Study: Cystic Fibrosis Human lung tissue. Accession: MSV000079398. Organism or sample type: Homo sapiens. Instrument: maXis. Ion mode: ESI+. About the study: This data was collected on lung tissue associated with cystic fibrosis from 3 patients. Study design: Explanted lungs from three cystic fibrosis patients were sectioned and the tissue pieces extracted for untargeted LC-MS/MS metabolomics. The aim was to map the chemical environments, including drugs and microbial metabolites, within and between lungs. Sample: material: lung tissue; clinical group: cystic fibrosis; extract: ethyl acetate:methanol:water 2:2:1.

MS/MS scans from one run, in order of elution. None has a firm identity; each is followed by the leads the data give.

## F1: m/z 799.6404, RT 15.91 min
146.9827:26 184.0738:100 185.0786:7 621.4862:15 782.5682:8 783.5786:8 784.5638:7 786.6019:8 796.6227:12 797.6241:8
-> Likely the lipid PC O-38:3 (C46H88NO7P, [M+H]+). The selected precursor is its M+1 isotope peak. Estimated probability 0.74.

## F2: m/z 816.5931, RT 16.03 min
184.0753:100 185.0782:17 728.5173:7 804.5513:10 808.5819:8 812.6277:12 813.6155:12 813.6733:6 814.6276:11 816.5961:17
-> Best ion formula, uncertain: C46H84NNaO7P+. This ion alone may not settle the call. Estimated probability 0.81.

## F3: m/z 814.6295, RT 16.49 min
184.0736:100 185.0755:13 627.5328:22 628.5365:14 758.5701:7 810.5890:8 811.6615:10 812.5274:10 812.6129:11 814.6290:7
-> C46H89NO8P+; most likely C46H88NO8P as [M+H]+. No structure assigned. Class: Glycerophospholipids. A better scan would help confirm this. Estimated probability 0.90.
Peak formulas, by exact mass: 758.5701 = C42H81NO8P+ | 814.6290 = precursor

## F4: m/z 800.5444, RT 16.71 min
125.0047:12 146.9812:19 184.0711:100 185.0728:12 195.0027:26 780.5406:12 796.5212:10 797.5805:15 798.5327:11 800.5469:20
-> Best ion formula, uncertain: C43H79NO10P+.

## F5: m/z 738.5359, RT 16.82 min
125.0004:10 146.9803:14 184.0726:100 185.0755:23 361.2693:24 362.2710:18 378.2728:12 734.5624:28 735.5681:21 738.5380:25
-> Best ion formula, uncertain: C42H77NO7P+. Estimated probability 0.69.
Peak formulas, by exact mass: 362.2710 = C22H36NO3+ | 738.5380 = precursor

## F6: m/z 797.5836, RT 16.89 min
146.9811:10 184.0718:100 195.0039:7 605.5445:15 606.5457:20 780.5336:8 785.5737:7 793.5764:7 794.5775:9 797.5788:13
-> Best ion formula, uncertain: C45H83NO8P+. The selected precursor is its M+1 isotope peak. Estimated probability 0.53.

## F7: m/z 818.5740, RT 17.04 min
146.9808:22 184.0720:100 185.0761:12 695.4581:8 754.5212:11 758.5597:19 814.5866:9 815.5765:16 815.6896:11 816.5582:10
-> Best ion formula, uncertain: C45H82NNaO8P+. This ion alone may not settle the call. Estimated probability 0.79.
Peak formulas, by exact mass: 695.4581 = C37H69NaO8P+
